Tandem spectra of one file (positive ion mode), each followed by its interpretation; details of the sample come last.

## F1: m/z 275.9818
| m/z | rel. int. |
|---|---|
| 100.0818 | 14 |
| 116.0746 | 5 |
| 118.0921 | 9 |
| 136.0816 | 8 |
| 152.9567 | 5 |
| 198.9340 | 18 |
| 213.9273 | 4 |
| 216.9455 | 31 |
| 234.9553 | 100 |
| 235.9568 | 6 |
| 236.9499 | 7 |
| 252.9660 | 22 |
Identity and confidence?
Likely inorganic or metal-containing ion. (p = 0.80). Elutes at 1.6 min.

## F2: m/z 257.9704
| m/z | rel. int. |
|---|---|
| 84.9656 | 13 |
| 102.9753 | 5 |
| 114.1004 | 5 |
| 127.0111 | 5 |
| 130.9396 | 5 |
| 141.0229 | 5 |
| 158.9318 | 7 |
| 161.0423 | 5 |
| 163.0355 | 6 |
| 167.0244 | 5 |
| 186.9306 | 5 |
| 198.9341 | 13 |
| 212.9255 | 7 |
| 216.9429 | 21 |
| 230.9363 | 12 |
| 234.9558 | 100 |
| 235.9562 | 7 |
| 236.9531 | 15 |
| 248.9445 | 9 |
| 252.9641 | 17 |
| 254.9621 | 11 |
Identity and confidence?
Likely inorganic or metal-containing ion. (p = 0.80). Elutes at 1.6 min.

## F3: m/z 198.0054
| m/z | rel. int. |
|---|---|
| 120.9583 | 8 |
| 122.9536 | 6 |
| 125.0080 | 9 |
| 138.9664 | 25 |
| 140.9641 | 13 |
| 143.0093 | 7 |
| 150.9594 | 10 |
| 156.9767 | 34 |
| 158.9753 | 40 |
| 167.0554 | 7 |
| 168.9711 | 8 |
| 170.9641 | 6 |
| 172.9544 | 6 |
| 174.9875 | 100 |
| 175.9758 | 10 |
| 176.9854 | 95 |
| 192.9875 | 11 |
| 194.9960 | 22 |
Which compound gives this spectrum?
Likely inorganic or metal-containing ion. (p = 0.80). Elutes at 1.6 min.

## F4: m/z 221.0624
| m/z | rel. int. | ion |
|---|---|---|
| 107.0656 | 29 |  |
| 108.0731 | 82 |  |
| 120.0867 | 7 |  |
| 131.0060 | 9 |  |
| 149.0172 | 6 |  |
| 159.0874 | 7 |  |
| 170.0763 | 11 |  |
| 174.9909 | 8 |  |
| 176.9898 | 8 |  |
| 185.0859 | 77 | C9H14ClN2+ (loss of HCl) |
| 186.0947 | 100 |  |
| 188.9785 | 5 |  |
| 221.0629 | 27 | C9H15Cl2N2+ (precursor) |
Which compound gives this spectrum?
Best ion formula, uncertain: C9H15Cl2N2+. A better scan would help confirm this. (p = 0.71). Elutes at 1.8 min.

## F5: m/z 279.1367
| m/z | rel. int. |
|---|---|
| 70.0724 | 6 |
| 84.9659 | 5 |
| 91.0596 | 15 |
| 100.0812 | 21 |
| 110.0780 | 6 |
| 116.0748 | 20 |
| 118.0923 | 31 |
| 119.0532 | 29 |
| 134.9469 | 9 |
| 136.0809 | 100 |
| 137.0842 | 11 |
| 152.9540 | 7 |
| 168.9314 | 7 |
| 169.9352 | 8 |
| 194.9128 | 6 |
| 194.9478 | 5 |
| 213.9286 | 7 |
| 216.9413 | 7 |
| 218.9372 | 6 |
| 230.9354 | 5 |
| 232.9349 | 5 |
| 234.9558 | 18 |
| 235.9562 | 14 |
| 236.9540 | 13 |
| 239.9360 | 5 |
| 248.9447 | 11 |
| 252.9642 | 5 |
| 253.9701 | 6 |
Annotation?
Best ion formula, uncertain: C14H19N2O4+. A better scan would help confirm this. Some main peaks are unassigned, so the spectrum may be mixed. Elutes at 1.8 min.

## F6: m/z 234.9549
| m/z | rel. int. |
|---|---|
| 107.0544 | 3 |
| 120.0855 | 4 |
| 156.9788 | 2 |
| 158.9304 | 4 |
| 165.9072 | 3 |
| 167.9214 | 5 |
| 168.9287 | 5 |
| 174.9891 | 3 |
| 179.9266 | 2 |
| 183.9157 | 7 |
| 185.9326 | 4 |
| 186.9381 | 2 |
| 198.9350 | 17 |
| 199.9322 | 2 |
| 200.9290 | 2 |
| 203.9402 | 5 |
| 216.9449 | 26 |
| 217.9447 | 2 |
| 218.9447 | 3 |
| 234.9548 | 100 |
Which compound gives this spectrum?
Likely inorganic or metal-containing ion. (p = 0.80). Elutes at 1.9 min.

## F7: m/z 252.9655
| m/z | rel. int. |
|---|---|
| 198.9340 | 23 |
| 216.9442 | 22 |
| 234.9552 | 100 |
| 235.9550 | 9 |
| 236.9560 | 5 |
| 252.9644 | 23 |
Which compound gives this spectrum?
Likely inorganic or metal-containing ion. (p = 0.80). Elutes at 1.9 min.

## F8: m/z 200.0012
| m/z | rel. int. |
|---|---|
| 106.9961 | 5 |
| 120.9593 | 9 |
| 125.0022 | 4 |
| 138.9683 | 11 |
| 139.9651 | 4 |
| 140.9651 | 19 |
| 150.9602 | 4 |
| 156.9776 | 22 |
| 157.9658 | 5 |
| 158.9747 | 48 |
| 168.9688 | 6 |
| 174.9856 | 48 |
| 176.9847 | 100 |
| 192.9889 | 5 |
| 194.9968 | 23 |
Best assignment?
Likely inorganic or metal-containing ion. (p = 0.80). Elutes at 2.1 min.

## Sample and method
Species: Mus musculus
Acquired on: impact
Latitude and longitude as deposited: 32.84 N, 117.26 W
Infection phase: post
Material: feces
Time: day 3 post-infection
Method: LC-MS C18 positive ESI, maXis Impact
Health: Chagas disease (infected)
Treatment: Trypanosoma cruzi infection (CL+Luc)
Extract: 50% methanol
